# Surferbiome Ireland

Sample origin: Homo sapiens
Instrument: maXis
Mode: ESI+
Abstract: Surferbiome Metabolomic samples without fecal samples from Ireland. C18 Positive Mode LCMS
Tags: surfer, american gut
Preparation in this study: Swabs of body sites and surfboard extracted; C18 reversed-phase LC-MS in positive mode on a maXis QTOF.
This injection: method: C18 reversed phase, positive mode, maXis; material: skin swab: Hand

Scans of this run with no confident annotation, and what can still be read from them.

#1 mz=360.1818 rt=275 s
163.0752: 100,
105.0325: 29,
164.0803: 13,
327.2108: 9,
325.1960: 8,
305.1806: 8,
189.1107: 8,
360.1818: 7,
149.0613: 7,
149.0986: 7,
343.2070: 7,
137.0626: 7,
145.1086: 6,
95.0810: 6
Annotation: Best ion formula, uncertain: C20H26NO5+.
Assigned peaks: 360.1818 C20H26NO5+ precursor; 163.0752 C10H11O2+; 105.0325 C7H5O+

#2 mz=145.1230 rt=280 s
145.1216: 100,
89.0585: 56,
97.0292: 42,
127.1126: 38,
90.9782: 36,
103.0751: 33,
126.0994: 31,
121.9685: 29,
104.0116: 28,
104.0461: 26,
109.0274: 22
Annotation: C8H17O2+; most likely C8H16O2 as [M+H]+. No structure assigned.

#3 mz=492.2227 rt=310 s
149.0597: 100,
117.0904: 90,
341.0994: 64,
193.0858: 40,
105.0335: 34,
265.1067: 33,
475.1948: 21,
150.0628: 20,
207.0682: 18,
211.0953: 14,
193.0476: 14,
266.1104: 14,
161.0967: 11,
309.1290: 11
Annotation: C25H34NO9+; most likely C25H30O9 as [M+NH4]+. No structure assigned. This scan alone may not settle the call.
Assigned peaks: 475.1948 C25H31O9+; 265.1067 C14H17O5+; 211.0953 C11H15O4+; 207.0682 C14H9NO+•; 193.0858 C11H13O3+; 161.0967 C11H13O+; 149.0597 C9H9O2+; 117.0904 C6H13O2+; 105.0335 C7H5O+

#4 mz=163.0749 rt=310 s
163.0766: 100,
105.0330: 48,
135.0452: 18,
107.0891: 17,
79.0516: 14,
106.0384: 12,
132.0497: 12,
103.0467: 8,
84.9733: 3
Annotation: Best ion formula, uncertain: C10H11O2+.

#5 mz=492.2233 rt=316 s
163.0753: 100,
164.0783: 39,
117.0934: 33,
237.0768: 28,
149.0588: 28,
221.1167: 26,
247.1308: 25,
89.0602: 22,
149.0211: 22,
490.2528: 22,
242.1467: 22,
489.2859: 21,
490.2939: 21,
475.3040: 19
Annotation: Best ion formula, uncertain: C25H34NO9+. This scan alone may not settle the call.

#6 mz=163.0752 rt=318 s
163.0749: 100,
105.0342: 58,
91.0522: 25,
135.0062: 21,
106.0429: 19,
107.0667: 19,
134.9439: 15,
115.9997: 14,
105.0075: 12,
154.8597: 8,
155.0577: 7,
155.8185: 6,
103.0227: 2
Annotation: C10H11O2+; most likely C10H10O2 as [M+H]+. No structure assigned.

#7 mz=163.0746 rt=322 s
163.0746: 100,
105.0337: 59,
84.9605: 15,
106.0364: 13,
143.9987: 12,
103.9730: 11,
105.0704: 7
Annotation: Best ion formula, uncertain: C10H11O2+. This scan alone may not settle the call.
Ranked candidates for C10H10O2 [M+H]+: Benzoylacetone, CC(=O)CC(=O)c1ccccc1, p=0.16; Allyl benzoate, C=CCOC(=O)c1ccccc1, p=0.09; [6-(2-methoxyethenyl)cyclohexa-2,4-dien-1-ylidene]methanone, COC=CC1C=CC=CC1=C=O, p=0.05; other, p=0.70
Assigned peaks: 163.0746 C10H11O2+ precursor; 105.0704 C8H9+; 105.0337 C7H5O+

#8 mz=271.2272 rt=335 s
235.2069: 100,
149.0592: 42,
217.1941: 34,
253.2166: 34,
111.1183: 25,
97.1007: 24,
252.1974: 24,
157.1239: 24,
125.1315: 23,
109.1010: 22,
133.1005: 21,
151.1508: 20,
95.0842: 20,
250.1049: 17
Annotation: C16H31O3+; most likely C16H30O3 as [M+H]+. No structure assigned.
